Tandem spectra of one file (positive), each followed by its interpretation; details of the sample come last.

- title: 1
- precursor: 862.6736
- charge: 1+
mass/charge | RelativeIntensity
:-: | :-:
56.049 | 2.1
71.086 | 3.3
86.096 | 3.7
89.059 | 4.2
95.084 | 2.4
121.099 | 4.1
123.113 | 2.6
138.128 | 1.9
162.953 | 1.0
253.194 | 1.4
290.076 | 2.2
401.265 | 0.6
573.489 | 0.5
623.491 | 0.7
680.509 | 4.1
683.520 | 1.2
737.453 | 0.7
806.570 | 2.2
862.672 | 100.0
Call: Fragments with one fitting formula: 138.128 C9H16N+, 89.059 C4H9O2+, 86.096 C5H12N+, 56.049 C3H6N+. Retention time: 25.1 min.

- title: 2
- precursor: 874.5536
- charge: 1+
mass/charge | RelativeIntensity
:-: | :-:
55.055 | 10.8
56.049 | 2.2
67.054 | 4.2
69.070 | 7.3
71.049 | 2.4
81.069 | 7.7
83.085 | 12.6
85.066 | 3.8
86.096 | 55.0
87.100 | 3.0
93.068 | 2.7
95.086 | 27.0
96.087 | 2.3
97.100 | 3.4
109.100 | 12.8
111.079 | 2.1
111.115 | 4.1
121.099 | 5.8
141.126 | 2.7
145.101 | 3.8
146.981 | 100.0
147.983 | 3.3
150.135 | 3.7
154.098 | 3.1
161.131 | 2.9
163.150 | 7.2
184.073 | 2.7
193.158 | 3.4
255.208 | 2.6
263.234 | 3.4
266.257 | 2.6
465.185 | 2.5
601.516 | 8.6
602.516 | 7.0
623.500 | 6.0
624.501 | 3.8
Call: Fragments with one fitting formula: 95.086 C7H11+, 86.096 C5H12N+, 83.085 C6H11+, 69.070 C5H9+. Retention time: 25.1 min.

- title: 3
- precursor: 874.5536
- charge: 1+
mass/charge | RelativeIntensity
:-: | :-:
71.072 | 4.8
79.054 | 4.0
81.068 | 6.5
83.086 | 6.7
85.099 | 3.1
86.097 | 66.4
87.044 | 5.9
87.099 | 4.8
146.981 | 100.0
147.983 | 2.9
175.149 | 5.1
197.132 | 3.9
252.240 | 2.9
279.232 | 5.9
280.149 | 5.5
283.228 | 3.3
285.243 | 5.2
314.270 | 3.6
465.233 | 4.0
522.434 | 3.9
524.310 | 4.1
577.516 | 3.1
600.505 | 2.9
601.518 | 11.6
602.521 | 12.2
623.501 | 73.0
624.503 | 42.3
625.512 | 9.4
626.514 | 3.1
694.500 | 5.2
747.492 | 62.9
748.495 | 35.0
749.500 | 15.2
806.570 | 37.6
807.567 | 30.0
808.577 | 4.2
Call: Fragments with one fitting formula: 87.044 C4H7O2+, 86.097 C5H12N+, 83.086 C6H11+. Retention time: 25.1 min.

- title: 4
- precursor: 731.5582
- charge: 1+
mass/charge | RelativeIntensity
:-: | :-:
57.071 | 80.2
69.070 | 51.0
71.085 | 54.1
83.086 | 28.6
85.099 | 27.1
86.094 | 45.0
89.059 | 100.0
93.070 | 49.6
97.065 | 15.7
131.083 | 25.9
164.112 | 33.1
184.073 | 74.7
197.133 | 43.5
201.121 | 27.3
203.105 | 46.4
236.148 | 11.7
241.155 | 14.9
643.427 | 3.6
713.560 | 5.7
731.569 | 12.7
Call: Fragments with one fitting formula: 93.070 C7H9+, 83.086 C6H11+, 69.070 C5H9+. Retention time: 25.1 min.

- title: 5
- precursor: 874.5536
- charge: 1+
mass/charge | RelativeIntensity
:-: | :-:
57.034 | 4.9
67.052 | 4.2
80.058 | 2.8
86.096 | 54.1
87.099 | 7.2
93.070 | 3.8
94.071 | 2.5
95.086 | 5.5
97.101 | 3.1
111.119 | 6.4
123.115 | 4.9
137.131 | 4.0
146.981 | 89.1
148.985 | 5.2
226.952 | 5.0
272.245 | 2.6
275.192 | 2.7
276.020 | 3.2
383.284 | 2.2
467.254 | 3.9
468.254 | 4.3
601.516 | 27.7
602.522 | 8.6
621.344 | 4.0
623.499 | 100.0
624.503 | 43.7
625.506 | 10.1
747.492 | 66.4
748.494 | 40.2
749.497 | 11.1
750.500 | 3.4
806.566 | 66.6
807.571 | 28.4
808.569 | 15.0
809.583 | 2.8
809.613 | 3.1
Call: Fragments with one fitting formula: 95.086 C7H11+, 86.096 C5H12N+. Retention time: 25.1 min.

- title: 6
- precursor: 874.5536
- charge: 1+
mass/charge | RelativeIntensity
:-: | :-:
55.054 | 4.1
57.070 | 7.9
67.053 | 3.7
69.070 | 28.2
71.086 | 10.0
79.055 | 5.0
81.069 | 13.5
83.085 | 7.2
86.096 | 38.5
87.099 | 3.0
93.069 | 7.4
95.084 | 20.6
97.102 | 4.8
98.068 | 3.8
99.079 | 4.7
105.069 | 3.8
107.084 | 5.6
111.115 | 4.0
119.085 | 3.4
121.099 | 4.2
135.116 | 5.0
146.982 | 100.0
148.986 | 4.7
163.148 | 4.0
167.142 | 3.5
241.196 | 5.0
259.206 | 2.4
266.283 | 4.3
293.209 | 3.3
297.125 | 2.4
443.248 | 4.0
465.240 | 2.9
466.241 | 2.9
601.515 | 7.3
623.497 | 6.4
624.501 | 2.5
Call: Fragments with one fitting formula: 93.069 C7H9+, 86.096 C5H12N+, 83.085 C6H11+, 79.055 C6H7+, 71.086 C5H11+, 69.070 C5H9+, 57.070 C4H9+. Retention time: 25.1 min.

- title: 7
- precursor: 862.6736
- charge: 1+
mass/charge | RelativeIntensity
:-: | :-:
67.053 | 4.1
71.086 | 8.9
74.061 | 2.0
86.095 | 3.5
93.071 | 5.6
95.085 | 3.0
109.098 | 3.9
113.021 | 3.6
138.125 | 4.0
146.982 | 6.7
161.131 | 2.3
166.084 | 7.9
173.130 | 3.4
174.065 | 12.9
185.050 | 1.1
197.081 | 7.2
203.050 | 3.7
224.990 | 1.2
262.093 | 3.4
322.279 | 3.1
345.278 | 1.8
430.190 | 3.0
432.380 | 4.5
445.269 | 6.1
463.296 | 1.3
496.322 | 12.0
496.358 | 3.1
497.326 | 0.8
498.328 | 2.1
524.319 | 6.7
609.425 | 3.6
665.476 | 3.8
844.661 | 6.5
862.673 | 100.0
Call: Mass differences fit H2O to 844.661. Fragments with one fitting formula: 95.085 C7H11+. Retention time: 25.1 min.

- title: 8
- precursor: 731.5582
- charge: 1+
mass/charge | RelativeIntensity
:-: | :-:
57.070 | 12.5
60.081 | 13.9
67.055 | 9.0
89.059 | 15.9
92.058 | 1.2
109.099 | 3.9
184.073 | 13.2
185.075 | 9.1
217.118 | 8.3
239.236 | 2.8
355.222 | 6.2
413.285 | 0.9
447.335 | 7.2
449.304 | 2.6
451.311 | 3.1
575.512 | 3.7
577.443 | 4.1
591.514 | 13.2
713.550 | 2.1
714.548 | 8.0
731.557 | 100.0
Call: Fragments with one fitting formula: 60.081 C3H10N+, 57.070 C4H9+. Retention time: 25.1 min.

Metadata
Sample origin: Tolypocladium inflatum
MS platform: 6545 Q-TOF LC/MS
Preparation in this study: Fungal extracts were prefractionated and further separated by HPLC; fractions analysed on an Agilent 6545 Q-TOF LC/MS.
Project: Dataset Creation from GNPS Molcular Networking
